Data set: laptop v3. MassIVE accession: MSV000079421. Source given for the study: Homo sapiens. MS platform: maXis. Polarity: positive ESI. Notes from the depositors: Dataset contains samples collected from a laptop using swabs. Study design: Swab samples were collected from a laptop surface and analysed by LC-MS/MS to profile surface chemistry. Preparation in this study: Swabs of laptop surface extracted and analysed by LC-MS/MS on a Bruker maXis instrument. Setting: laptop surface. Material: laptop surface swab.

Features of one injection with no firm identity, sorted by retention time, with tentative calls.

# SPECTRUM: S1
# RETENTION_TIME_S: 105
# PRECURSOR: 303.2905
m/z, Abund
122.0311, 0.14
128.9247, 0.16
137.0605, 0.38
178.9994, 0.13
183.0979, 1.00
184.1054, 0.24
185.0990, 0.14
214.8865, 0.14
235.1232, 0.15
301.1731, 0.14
No annotation.

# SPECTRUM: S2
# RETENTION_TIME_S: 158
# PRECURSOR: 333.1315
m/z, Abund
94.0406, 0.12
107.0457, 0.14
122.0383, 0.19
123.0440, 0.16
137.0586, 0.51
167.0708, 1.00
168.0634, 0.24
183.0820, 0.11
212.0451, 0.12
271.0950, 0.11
Best ion formula, uncertain: C18H21O6+. A better scan would help confirm this.
Assigned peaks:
- 94.0406 C6H6O+•
- 123.0440 C7H7O2+
- 137.0586 C8H9O2+ (C10H12O4 lost)
- 167.0708 C9H11O3+ (C9H10O3 lost)
- 271.0950 C16H15O4+ (C2H6O2 lost)

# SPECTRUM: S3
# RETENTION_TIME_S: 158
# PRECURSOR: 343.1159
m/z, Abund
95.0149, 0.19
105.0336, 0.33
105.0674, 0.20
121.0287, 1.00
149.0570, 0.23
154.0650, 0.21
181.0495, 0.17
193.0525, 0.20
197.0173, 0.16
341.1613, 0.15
No confident match or formula.
